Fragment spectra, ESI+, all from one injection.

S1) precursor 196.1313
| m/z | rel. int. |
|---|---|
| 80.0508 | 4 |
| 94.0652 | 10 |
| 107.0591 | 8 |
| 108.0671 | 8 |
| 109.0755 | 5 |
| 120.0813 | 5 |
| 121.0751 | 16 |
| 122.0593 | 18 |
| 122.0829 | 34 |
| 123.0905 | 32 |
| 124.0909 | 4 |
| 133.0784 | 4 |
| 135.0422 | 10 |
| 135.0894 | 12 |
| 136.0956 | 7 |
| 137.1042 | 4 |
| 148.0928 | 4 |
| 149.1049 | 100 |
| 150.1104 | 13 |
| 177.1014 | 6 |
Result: Ion formula C11H18NO2+; adduct and structure open. This scan alone may not settle the call. Some main peaks are unassigned, so the spectrum may be mixed. Elutes at 2.8 min.

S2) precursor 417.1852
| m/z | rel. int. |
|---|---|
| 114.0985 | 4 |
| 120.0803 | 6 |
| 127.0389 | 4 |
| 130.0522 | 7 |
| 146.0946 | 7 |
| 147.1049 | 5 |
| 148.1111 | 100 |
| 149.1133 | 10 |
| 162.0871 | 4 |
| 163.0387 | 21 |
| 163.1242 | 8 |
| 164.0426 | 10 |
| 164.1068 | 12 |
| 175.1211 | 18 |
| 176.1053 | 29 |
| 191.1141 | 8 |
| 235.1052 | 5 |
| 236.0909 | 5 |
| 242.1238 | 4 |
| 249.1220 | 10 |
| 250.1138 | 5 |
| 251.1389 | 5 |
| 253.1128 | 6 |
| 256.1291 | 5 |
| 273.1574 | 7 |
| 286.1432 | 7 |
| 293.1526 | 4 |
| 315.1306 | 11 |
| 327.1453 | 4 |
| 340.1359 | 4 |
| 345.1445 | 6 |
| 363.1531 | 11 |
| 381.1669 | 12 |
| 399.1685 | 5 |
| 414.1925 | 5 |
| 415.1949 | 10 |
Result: Precursor loses 3 H2O to 363.1531. Low-mass fragments fit 148.1111 C10H14N+, 120.0803 C8H10N+. Tentative formulas, best first: C18H29N2O9+ (score 0.14, explains 87%). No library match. Elutes at 0.8 min.

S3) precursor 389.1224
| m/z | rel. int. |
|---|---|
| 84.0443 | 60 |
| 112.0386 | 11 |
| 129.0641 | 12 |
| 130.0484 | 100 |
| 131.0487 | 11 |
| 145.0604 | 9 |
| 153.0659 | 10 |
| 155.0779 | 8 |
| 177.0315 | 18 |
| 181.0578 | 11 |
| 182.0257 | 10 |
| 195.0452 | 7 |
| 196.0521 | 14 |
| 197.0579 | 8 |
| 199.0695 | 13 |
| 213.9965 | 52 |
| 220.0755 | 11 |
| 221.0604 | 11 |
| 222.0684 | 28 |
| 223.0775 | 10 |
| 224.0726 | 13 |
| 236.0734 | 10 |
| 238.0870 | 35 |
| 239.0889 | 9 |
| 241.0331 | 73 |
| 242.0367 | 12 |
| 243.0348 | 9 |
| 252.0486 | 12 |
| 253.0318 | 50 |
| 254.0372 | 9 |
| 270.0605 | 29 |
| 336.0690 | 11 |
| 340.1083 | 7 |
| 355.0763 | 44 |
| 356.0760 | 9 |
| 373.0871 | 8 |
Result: Low-mass fragments fit 112.0386 C5H6NO2+, 84.0443 C4H6NO+. Formula: undetermined. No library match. Elutes at 3.0 min.

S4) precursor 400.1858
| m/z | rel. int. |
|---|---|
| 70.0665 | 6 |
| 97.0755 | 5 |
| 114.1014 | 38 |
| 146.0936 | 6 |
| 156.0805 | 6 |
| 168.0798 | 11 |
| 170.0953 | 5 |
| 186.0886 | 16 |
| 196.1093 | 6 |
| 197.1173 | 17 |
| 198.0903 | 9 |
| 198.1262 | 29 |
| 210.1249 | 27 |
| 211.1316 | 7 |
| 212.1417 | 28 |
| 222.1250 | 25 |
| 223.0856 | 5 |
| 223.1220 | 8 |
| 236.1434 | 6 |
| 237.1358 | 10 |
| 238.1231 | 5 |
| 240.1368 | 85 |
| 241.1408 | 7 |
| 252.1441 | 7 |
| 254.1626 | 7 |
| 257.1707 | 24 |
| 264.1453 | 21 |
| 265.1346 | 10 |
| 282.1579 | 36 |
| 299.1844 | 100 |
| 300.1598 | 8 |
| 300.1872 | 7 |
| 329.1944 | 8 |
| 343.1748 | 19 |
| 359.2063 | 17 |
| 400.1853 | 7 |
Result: Tentative formulas, best first: C21H26N3O5+ (score 0.61, explains 90%). The first would be C21H25N3O5 as [M+H]+. Under C21H26N3O5+: main product ions: 300.1598 C18H22NO3+, 282.1579 C17H20N3O+, 254.1626 C16H20N3+, 240.1368 C16H18NO+, 238.1231 C16H16NO+, 237.1358 C16H17N2+, 236.1434 C17H18N+, 223.1220 C15H15N2+, 223.0856 C14H11N2O+, 222.1250 C16H16N+, 212.1417 C15H18N+, 211.1316 C12H19O3+, 198.1262 C14H16N+, 198.0903 C13H12NO+, 197.1173 C11H17O3+, 170.0953 C12H12N+, 168.0798 C12H10N+, 156.0805 C11H10N+, 114.1014 C5H12N3+, 97.0755 C5H9N2+. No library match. Elutes at 2.8 min.

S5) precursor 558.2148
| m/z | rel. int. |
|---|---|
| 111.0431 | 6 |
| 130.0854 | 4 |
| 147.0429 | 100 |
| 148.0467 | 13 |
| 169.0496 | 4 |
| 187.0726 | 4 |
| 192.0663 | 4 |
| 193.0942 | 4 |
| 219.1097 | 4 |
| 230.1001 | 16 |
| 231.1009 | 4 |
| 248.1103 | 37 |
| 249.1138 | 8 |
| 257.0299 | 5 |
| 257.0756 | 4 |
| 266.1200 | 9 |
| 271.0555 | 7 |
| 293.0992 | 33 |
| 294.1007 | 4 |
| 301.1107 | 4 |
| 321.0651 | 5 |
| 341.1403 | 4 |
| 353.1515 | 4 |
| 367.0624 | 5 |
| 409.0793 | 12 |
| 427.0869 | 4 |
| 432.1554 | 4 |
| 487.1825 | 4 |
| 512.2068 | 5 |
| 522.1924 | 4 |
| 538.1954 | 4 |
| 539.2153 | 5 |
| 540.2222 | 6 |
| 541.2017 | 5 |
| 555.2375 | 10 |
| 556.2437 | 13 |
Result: Likely formula C25H35NO13 ([M+H]+, ion C25H36NO13+). Elutes at 2.9 min.
Annotated peaks: m/z 111.0431 C6H7O2+; m/z 147.0429 C9H7O2+; m/z 230.1001 C10H16NO5+; m/z 248.1103 C10H18NO6+; m/z 257.0299 C10H9O8+; m/z 293.0992 C15H17O6+; m/z 301.1107 C10H21O10+; m/z 321.0651 C8H17O13+; m/z 341.1403 C13H25O10+; m/z 367.0624 C16H15O10+; m/z 427.0869 C18H19O12+; m/z 512.2068 C24H34NO11+

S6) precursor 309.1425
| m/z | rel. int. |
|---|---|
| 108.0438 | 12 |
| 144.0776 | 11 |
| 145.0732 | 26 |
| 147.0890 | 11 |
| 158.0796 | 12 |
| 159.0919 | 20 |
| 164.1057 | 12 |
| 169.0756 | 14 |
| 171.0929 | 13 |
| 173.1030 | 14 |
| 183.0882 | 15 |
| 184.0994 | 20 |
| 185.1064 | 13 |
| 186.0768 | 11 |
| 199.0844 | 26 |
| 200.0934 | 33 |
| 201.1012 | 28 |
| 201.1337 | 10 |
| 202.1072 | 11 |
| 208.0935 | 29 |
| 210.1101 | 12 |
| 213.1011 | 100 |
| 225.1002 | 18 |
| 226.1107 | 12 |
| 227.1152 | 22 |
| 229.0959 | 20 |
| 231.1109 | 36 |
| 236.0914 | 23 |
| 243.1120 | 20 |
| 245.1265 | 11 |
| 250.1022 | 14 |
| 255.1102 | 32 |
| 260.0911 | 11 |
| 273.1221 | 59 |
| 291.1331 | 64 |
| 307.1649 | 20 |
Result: Likely formula C15H20N2O5 ([M+H]+, ion C15H21N2O5+). This scan alone may not settle the call. Elutes at 2.5 min.
Annotated peaks: m/z 108.0438 C6H6NO+; m/z 158.0796 C7H12NO3+; m/z 159.0919 C10H11N2+; m/z 164.1057 C10H14NO+; m/z 169.0756 C11H9N2+; m/z 185.1064 C12H13N2+; m/z 199.0844 C12H11N2O+; m/z 201.1012 C12H13N2O+; m/z 210.1101 C11H16NO3+; m/z 213.1011 C13H13N2O+; m/z 225.1002 C14H13N2O+; m/z 227.1152 C14H15N2O+; m/z 229.0959 C13H13N2O2+; m/z 231.1109 C13H15N2O2+; m/z 236.0914 C12H14NO4+; m/z 243.1120 C14H15N2O2+; m/z 245.1265 C14H17N2O2+; m/z 255.1102 C15H15N2O2+; m/z 260.0911 C14H14NO4+; m/z 273.1221 C15H17N2O3+; m/z 291.1331 C15H19N2O4+

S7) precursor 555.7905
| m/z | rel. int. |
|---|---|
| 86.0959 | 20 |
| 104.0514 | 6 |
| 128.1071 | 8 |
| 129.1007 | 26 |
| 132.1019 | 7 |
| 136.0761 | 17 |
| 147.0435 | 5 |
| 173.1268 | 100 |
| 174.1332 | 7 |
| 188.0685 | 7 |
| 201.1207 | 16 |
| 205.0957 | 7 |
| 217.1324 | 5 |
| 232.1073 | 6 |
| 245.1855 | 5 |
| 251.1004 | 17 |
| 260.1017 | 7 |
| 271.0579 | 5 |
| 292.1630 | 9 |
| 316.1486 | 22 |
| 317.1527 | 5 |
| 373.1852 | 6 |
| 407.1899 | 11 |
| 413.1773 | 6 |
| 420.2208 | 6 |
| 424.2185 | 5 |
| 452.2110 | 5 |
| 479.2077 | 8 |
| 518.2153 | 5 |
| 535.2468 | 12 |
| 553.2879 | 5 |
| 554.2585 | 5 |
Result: Low-mass fragments fit 174.1332 C6H16N5O+, 136.0761 C8H10NO+, 86.0959 C5H12N+. Formula: undetermined. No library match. Elutes at 3.7 min.

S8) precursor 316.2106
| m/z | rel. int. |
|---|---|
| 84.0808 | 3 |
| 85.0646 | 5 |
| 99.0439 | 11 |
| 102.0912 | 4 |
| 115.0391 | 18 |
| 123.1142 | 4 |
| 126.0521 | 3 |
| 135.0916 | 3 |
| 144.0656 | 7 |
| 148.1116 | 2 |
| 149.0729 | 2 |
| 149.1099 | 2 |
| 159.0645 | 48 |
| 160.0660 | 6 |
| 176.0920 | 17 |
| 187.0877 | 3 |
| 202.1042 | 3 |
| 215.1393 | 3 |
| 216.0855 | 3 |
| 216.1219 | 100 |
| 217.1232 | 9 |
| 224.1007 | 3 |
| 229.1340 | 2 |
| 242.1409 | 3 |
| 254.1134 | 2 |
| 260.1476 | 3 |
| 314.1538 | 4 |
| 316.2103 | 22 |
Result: [M+H]+ of C16H29NO5; best candidate, uncertain: COC(=O)CCC(=O)OCCN1C(C)(C)CC(O)CC1(C)C. Elutes at 1.5 min.
Ranked candidates for C16H29NO5 [M+H]+: COC(=O)CCC(=O)OCCN1C(C)(C)CC(O)CC1(C)C 0.63; C=C(CC(=O)OC)OOCCN1C(C)(C)CC(O)CC1(C)C 0.06; COC(=O)CCC(=O)OCCN1C(C)(C)CCC(O)C1(C)C 0.03; other 0.28
Annotated peaks: m/z 85.0646 C5H9O+; m/z 99.0439 C5H7O2+; m/z 102.0912 C5H12NO+; m/z 115.0391 C5H7O3+; m/z 144.0656 C6H10NO3+; m/z 159.0645 C7H11O4+; m/z 176.0920 C7H14NO4+; m/z 216.1219 C10H18NO4+; m/z 316.2103 precursor

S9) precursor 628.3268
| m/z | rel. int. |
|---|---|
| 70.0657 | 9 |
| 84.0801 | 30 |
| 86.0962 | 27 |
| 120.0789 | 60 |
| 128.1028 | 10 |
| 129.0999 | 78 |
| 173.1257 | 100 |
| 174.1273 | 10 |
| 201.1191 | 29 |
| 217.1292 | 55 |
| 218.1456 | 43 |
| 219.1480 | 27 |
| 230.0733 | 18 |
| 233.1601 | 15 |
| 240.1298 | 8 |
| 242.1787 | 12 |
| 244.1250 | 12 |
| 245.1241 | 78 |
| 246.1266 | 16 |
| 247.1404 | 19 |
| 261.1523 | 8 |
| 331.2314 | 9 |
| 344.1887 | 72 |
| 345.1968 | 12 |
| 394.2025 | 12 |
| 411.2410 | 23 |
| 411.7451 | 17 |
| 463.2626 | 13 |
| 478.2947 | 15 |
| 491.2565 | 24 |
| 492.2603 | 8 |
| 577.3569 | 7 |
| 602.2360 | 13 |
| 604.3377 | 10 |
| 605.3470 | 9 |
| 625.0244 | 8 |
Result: Low-mass fragments fit 86.0962 C5H12N+, 84.0801 C5H10N+, 70.0657 C4H8N+. Formula: undetermined. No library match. Elutes at 4.2 min.

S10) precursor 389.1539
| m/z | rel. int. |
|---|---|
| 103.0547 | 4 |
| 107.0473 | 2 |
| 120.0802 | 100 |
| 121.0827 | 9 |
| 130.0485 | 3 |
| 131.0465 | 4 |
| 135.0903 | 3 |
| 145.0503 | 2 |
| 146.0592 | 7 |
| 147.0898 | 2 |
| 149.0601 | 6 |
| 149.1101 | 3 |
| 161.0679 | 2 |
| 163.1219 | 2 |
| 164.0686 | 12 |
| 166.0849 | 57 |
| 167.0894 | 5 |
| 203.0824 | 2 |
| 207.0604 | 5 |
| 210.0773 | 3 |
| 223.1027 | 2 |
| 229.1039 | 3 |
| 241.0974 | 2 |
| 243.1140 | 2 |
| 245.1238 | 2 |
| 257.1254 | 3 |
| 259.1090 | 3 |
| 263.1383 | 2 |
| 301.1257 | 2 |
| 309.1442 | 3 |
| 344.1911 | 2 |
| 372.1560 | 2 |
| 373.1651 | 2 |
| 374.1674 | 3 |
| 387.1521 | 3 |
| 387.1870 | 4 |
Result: [M+NH4]+ of C16H21NO9; a weak lead is O=C(NC(Cc1ccccc1)C(=O)O)OC1OC(CO)C(O)C(O)C1O or something close to it. Likely class: Carboxylic acids and derivatives. Elutes at 2.6 min.
Ranked candidates for C16H21NO9 [M+NH4]+: O=C(NC(Cc1ccccc1)C(=O)O)OC1OC(CO)C(O)C(O)C1O 0.57; other 0.43
Annotated peaks: m/z 120.0802 C8H10N+; m/z 146.0592 C9H8NO+; m/z 149.0601 C9H9O2+; m/z 164.0686 C9H10NO2+; m/z 166.0849 C9H12NO2+; m/z 207.0604 C6H11N2O6+

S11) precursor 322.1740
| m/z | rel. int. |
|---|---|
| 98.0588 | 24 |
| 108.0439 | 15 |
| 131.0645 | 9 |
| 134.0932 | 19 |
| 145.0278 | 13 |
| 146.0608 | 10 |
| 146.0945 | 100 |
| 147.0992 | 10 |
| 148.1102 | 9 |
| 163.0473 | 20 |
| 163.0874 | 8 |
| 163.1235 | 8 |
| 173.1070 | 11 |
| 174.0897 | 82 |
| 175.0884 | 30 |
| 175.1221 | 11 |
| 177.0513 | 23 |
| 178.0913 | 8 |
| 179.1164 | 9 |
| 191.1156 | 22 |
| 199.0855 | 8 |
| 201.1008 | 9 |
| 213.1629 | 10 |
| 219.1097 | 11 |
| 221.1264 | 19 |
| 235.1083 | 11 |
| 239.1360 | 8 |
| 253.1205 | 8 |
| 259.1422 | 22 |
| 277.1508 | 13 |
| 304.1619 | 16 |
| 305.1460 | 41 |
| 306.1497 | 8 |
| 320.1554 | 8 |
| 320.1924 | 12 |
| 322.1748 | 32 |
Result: Likely formula C16H23N3O4 ([M+H]+, ion C16H24N3O4+). Elutes at 2.5 min.
Annotated peaks: m/z 98.0588 C5H8NO+; m/z 108.0439 C6H6NO+; m/z 145.0278 C9H5O2+; m/z 146.0945 C10H12N+; m/z 148.1102 C10H14N+; m/z 163.1235 C10H15N2+; m/z 173.1070 C11H13N2+; m/z 174.0897 C11H12NO+; m/z 175.1221 C11H15N2+; m/z 179.1164 C10H15N2O+; m/z 191.1156 C11H15N2O+; m/z 201.1008 C12H13N2O+; m/z 221.1264 C12H17N2O2+; m/z 235.1083 C12H15N2O3+; m/z 239.1360 C12H19N2O3+; m/z 259.1422 C15H19N2O2+; m/z 304.1619 C16H22N3O3+; m/z 305.1460 C16H21N2O4+; m/z 322.1748 precursor

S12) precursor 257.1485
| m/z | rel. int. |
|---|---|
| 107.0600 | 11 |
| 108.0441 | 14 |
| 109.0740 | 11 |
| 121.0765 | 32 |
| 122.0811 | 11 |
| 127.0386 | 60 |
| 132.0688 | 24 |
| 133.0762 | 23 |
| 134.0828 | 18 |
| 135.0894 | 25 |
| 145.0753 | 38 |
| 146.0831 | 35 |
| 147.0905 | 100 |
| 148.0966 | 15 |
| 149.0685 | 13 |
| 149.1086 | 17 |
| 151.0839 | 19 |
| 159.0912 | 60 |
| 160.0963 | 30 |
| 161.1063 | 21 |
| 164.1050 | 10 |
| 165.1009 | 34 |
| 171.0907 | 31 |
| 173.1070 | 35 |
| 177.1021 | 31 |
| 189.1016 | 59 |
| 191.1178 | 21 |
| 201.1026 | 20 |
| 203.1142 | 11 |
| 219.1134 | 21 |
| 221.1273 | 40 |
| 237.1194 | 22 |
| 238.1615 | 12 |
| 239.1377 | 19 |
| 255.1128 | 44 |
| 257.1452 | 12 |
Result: Ion formula probably C12H21N2O4+. Elutes at 0.6 min.
Annotated peaks: m/z 107.0600 C6H7N2+; m/z 108.0441 C6H6NO+; m/z 121.0765 C7H9N2+; m/z 127.0386 C6H7O3+; m/z 133.0762 C8H9N2+; m/z 145.0753 C9H9N2+; m/z 147.0905 C9H11N2+; m/z 159.0912 C10H11N2+; m/z 161.1063 C10H13N2+; m/z 164.1050 C10H14NO+; m/z 165.1009 C9H13N2O+; m/z 171.0907 C11H11N2+; m/z 173.1070 C11H13N2+; m/z 177.1021 C10H13N2O+; m/z 189.1016 C11H13N2O+; m/z 191.1178 C11H15N2O+; m/z 221.1273 C12H17N2O2+; m/z 239.1377 C12H19N2O3+

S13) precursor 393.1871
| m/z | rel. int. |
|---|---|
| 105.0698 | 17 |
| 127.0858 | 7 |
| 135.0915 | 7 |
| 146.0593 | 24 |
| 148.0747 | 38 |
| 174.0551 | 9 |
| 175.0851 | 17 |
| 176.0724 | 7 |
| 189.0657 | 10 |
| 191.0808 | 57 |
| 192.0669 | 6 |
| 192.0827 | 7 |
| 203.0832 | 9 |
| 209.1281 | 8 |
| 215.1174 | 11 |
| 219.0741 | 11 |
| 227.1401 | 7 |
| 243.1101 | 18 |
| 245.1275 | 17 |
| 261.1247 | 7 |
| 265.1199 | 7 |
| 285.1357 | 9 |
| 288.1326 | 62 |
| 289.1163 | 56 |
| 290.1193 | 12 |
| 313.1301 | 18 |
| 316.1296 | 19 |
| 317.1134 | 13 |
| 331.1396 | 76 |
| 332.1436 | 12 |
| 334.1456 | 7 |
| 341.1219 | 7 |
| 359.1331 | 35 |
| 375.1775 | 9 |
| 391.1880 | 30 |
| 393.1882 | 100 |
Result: Precursor loses H2O to 375.1775. Low-mass fragments fit 105.0698 C8H9+. Formula: undetermined. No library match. Elutes at 0.7 min.

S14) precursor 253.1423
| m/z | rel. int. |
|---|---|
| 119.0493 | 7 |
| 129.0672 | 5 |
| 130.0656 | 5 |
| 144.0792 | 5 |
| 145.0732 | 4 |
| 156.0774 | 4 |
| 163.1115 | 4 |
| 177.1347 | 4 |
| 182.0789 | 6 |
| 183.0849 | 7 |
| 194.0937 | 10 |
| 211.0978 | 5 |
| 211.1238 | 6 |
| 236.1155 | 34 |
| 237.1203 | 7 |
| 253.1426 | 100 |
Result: Precursor loses NH3 to 236.1155. Low-mass fragments fit 130.0656 C9H8N+. Tentative formulas, best first: C15H17N4+ (score 0.38, explains 32%). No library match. Elutes at 3.6 min.

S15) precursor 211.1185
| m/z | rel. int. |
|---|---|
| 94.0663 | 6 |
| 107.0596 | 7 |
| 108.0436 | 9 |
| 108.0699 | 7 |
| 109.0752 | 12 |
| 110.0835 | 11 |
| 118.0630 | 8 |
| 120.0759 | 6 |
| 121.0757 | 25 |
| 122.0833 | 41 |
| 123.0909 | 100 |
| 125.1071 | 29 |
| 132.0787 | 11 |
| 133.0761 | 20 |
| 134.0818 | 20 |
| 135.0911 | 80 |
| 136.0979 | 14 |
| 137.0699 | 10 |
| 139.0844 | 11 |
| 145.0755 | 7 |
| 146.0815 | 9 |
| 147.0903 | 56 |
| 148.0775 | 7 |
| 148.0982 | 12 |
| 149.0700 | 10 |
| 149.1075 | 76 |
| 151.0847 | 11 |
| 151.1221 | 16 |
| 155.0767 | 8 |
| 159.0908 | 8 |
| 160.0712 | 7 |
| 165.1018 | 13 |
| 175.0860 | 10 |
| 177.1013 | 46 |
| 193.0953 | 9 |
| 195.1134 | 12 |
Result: Low-mass fragments fit 159.0908 C10H11N2+, 125.1071 C7H13N2+, 123.0909 C7H11N2+, 109.0752 C6H9N2+, 107.0596 C6H7N2+. Tentative formulas, best first: C9H15N4O2+ (score 0.24, explains 79%). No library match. Elutes at 0.7 min.

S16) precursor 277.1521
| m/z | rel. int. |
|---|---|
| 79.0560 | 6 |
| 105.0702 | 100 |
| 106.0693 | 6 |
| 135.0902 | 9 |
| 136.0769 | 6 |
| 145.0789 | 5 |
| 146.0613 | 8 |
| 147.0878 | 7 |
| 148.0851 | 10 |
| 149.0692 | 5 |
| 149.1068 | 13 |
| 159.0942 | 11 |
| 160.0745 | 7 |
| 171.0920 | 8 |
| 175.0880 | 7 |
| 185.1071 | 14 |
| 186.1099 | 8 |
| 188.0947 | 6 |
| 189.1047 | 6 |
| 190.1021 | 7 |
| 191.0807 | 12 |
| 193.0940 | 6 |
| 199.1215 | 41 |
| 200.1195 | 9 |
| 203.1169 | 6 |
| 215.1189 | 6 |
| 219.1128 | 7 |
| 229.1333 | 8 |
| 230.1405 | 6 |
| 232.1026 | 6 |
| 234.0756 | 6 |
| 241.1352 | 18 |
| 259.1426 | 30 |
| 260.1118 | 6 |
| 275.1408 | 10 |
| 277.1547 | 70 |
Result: Ion formula probably C15H21N2O3+. This scan alone may not settle the call. Elutes at 1.4 min.
Annotated peaks: m/z 105.0702 C8H9+; m/z 135.0902 C8H11N2+; m/z 149.0692 C8H9N2O+; m/z 149.1068 C9H13N2+; m/z 160.0745 C10H10NO+; m/z 171.0920 C11H11N2+; m/z 185.1071 C12H13N2+; m/z 191.0807 C10H11N2O2+; m/z 199.1215 C13H15N2+; m/z 203.1169 C12H15N2O+; m/z 219.1128 C12H15N2O2+; m/z 229.1333 C14H17N2O+; m/z 259.1426 C15H19N2O2+; m/z 277.1547 precursor

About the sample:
Organism: Solanum tuberosum
Acquired on: maXis
Preparation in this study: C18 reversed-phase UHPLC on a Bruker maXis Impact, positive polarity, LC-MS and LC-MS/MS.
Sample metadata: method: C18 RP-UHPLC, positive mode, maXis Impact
Title: Food potato 2018
MassIVE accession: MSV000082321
